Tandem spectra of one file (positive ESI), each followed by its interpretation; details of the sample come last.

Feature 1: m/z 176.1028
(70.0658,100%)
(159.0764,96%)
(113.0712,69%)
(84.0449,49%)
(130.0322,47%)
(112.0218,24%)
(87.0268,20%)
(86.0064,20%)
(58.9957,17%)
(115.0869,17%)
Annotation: Precursor loses NH3 to 159.0764. Peaks explained: 159.0764 C6H11N2O3+, 113.0712 C5H9N2O+, 84.0449 C4H6NO+, 70.0658 C4H8N+. [M+H]+ of C6H13N3O3; best candidate, uncertain: Citrulline, NC(=O)NCCCC(N)C(=O)O. RT 0.7 min.
Possible structures for C6H13N3O3 [M+H]+ (probability): Citrulline, NC(=O)NCCCC(N)C(=O)O, p=0.64; other, p=0.36

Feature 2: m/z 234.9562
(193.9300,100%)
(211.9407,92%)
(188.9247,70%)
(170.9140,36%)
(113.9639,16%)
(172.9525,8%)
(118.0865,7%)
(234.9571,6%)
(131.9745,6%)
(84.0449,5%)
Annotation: Likely inorganic or metal-containing ion. RT 0.7 min.

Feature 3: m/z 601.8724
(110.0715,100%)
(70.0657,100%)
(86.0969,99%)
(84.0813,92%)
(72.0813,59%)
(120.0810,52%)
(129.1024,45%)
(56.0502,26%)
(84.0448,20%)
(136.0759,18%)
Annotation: Low-mass fragments fit 110.0715 C5H8N3+, 86.0969 C5H12N+, 70.0657 C4H8N+. No formula scored well. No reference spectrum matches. RT 2.5 min.

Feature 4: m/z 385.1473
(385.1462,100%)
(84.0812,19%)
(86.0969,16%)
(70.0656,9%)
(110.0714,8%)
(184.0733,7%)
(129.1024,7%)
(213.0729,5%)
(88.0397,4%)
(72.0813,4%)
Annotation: Low-mass fragments fit 86.0969 C5H12N+, 84.0812 C5H10N+, 70.0656 C4H8N+. No formula scored well. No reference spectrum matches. RT 2.4 min.

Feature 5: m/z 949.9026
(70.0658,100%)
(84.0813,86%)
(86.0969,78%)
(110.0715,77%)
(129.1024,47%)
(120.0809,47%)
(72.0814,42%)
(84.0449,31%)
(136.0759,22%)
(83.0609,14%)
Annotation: Low-mass fragments fit 86.0969 C5H12N+, 84.0813 C5H10N+, 70.0658 C4H8N+. No formula scored well. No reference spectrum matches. RT 2.6 min.

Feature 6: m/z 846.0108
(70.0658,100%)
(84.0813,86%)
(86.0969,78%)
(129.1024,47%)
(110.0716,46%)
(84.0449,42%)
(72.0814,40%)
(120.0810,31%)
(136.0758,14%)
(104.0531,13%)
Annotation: Low-mass fragments fit 86.0969 C5H12N+, 84.0813 C5H10N+, 70.0658 C4H8N+. No formula scored well. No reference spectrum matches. RT 2.7 min.

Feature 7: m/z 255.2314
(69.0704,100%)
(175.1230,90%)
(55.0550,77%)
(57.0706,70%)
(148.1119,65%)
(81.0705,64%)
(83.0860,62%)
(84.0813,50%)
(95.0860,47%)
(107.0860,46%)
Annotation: Low-mass fragments fit 69.0704 C5H9+, 57.0706 C4H9+, 55.0550 C4H7+. No formula scored well. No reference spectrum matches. RT 0.9 min.

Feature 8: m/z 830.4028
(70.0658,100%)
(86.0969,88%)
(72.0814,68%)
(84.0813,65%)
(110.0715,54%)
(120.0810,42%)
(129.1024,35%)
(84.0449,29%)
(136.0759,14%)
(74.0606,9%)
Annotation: Low-mass fragments fit 86.0969 C5H12N+, 72.0814 C4H10N+, 70.0658 C4H8N+. No formula scored well. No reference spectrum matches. RT 2.7 min.

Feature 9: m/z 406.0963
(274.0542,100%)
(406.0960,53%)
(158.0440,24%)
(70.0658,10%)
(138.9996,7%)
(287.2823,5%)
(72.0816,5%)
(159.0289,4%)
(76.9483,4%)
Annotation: [M+Na]+ of C14H17N5O8, probably S-N6-succinyladenosine, O=C(O)CC(Nc1ncnc2c1ncn2C1OC(CO)C(O)C1O)C(=O)O. RT 1.0 min.
Possible structures for C14H17N5O8 [M+Na]+ (probability): S-N6-succinyladenosine, O=C(O)CC(Nc1ncnc2c1ncn2C1OC(CO)C(O)C1O)C(=O)O, p=0.86; other, p=0.14

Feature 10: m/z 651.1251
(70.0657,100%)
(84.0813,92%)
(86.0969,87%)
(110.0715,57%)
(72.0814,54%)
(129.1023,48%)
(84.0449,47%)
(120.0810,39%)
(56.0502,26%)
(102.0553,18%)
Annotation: Low-mass fragments fit 86.0969 C5H12N+, 84.0813 C5H10N+, 70.0657 C4H8N+. No formula scored well. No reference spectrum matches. RT 2.5 min.

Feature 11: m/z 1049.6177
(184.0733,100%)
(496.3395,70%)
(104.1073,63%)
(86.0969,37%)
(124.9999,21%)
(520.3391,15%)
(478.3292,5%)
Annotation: Low-mass fragments fit 104.1073 C5H14NO+, 86.0969 C5H12N+. No formula scored well. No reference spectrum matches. RT 2.9 min.

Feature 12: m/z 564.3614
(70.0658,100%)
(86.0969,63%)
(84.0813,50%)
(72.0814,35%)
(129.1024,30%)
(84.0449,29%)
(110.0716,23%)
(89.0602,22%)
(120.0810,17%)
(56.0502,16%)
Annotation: Low-mass fragments fit 86.0969 C5H12N+, 84.0813 C5H10N+, 70.0658 C4H8N+. Formula candidates: C30H50N3O7+ 0.11. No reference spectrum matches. RT 2.3 min.

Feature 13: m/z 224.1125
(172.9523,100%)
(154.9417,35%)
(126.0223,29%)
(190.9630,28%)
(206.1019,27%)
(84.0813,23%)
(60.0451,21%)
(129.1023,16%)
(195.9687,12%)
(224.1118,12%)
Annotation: Tentative composition C8H18NO6+. Some main peaks are unassigned, so the spectrum may be mixed. RT 0.5 min.

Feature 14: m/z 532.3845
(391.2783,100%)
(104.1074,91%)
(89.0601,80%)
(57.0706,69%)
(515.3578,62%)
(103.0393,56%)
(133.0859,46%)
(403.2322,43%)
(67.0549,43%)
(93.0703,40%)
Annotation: Tentative composition C28H54NO8+. RT 3.0 min.

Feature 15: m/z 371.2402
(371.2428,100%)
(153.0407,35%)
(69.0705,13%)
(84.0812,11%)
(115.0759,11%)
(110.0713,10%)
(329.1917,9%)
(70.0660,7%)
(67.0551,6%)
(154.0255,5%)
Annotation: Low-mass fragments fit 115.0759 C6H11O2+, 84.0812 C5H10N+, 69.0705 C5H9+. No formula scored well. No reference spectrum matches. RT 2.7 min.

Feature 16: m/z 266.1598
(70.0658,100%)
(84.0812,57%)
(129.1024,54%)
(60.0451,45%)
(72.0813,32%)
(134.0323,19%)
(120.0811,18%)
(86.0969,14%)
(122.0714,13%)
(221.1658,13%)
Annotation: Precursor loses C6H12O6 to 86.0969. Low-mass fragments fit 84.0812 C5H10N+, 70.0658 C4H8N+, 60.0451 C2H6NO+. Formula candidates: C12H20N5O2+ 0.13. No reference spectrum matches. RT 0.6 min.

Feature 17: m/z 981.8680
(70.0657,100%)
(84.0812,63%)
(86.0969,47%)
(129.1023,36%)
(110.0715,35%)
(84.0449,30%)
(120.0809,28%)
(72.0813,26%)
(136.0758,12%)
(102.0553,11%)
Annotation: Low-mass fragments fit 86.0969 C5H12N+, 84.0812 C5H10N+, 70.0657 C4H8N+. No formula scored well. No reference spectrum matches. RT 2.4 min.

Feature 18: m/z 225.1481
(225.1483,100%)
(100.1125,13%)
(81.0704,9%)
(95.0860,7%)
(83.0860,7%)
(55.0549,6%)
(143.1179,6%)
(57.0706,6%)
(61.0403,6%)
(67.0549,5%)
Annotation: Likely formula C13H20O3 ([M+H]+, ion C13H21O3+). RT 2.7 min.
Possible structures for C13H20O3 [M+H]+ (probability): Methyl jasmonate, CCC=CCC1C(=O)CCC1CC(=O)OC, p=0.12; other, p=0.88

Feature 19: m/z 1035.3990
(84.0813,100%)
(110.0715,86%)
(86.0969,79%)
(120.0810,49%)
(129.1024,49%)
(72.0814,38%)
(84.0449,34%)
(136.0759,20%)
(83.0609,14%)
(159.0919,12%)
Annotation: Low-mass fragments fit 110.0715 C5H8N3+, 86.0969 C5H12N+, 84.0813 C5H10N+. No formula scored well. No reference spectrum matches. RT 2.6 min.

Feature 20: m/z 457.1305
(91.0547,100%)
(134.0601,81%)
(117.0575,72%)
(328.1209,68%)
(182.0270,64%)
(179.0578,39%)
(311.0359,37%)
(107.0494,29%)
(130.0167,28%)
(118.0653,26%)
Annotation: Low-mass fragments fit 118.0653 C8H8N+, 107.0494 C7H7O+, 91.0547 C7H7+. No formula scored well. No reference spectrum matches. RT 2.7 min.

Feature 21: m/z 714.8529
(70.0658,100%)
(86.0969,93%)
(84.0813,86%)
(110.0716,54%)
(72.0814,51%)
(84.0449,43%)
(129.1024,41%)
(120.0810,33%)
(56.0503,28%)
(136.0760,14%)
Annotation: Low-mass fragments fit 86.0969 C5H12N+, 84.0813 C5H10N+, 70.0658 C4H8N+. No formula scored well. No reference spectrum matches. RT 2.7 min.

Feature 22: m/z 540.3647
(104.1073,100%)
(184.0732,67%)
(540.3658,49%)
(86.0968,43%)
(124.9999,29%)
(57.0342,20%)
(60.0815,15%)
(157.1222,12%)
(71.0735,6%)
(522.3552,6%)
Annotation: Fragments: 184.0732 C5H15NO4P+, 104.1073 C5H14NO+. Likely formula C26H54NO8P ([M+H]+, ion C26H55NO8P+). RT 2.9 min.

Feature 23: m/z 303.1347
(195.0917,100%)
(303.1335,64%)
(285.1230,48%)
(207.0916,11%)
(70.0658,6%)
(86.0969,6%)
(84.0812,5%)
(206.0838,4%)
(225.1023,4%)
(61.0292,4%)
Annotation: [M+H]+ of C16H18N2O4; best candidate, uncertain: Aspergillspin B, OCC(O)C(O)CC(O)c1nccc2c1[nH]c1ccccc12. RT 2.1 min.
Possible structures for C16H18N2O4 [M+H]+ (probability): Aspergillspin B, OCC(O)C(O)CC(O)c1nccc2c1[nH]c1ccccc12, p=0.69; other, p=0.31

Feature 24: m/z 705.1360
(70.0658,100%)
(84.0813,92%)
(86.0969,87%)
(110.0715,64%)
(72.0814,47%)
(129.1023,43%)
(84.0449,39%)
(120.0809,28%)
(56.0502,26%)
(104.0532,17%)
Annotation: Low-mass fragments fit 86.0969 C5H12N+, 84.0813 C5H10N+, 70.0658 C4H8N+. No formula scored well. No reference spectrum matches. RT 2.6 min.

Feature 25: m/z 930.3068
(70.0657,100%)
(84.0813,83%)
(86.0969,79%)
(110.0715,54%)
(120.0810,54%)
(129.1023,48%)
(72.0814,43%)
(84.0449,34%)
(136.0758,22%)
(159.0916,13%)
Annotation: Low-mass fragments fit 86.0969 C5H12N+, 84.0813 C5H10N+, 70.0657 C4H8N+. No formula scored well. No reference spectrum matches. RT 2.6 min.

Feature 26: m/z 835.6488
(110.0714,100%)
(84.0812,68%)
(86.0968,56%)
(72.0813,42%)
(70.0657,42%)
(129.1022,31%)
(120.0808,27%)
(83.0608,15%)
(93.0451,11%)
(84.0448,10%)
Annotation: Low-mass fragments fit 110.0714 C5H8N3+, 86.0968 C5H12N+, 84.0812 C5H10N+. No formula scored well. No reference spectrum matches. RT 2.5 min.

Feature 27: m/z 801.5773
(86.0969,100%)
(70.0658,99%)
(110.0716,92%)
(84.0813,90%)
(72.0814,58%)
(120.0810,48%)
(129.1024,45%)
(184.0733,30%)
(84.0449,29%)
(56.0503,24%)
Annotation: Low-mass fragments fit 110.0716 C5H8N3+, 86.0969 C5H12N+, 70.0658 C4H8N+. No formula scored well. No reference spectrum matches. RT 2.7 min.

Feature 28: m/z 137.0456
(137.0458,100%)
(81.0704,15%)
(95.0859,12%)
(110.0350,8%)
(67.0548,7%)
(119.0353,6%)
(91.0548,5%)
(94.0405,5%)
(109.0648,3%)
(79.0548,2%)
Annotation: Precursor loses H2O to 119.0353, HCN to 110.0350, HNCO to 94.0405. Likely formula C5H4N4O ([M+H]+, ion C5H5N4O+). RT 0.1 min.

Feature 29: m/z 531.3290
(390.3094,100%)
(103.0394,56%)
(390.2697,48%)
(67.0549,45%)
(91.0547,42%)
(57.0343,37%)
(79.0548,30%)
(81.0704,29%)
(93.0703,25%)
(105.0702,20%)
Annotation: Tentative composition C27H49NO7P+. The selected precursor is its M+1 isotope peak. RT 3.0 min.

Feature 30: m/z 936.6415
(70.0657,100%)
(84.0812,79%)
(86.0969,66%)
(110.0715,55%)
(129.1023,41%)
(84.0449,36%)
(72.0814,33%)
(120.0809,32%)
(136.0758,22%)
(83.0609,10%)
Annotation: Low-mass fragments fit 86.0969 C5H12N+, 84.0812 C5H10N+, 70.0657 C4H8N+. No formula scored well. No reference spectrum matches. RT 2.5 min.

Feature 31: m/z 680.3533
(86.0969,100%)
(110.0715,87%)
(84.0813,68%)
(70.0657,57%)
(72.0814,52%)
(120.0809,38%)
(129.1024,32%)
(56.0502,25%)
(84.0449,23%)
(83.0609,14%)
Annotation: Low-mass fragments fit 110.0715 C5H8N3+, 86.0969 C5H12N+, 84.0813 C5H10N+. No formula scored well. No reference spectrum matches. RT 2.6 min.

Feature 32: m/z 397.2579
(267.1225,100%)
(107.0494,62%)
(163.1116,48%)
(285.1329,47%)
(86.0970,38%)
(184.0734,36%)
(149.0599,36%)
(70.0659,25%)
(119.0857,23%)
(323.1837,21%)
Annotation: Low-mass fragments fit 119.0857 C9H11+, 86.0970 C5H12N+, 70.0659 C4H8N+. No formula scored well. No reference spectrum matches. RT 2.8 min.

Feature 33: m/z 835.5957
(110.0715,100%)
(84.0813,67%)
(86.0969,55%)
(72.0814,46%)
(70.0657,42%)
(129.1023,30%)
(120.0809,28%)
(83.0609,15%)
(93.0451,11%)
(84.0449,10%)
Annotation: Low-mass fragments fit 110.0715 C5H8N3+, 86.0969 C5H12N+, 84.0813 C5H10N+. No formula scored well. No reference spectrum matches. RT 2.5 min.

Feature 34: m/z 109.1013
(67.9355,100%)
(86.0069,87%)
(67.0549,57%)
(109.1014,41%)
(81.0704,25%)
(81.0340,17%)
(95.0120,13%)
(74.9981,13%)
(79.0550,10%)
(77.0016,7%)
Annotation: Precursor loses C2H4 to 81.0704, C3H6 to 67.0549. Ion formula C8H13+; adduct and structure open. A better scan would help confirm this. Some main peaks are unassigned, so the spectrum may be mixed. RT 0.2 min.

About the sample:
Sample origin: Golden Syrian hamster
MS platform: Q Exactive Plus
Study design: Golden Syrian hamsters were infected with Leishmania donovani, some also given antibiotics (ABX), alongside naive controls. Liver, gut and spleen extracts were profiled by untargeted LC-MS to find metabolites perturbed by infection in each organ.
Sample: material: gut; treatment: antibiotics; health: infected with Leishmania donovani; method: C8 column, positive mode, Q Exactive Plus
Title: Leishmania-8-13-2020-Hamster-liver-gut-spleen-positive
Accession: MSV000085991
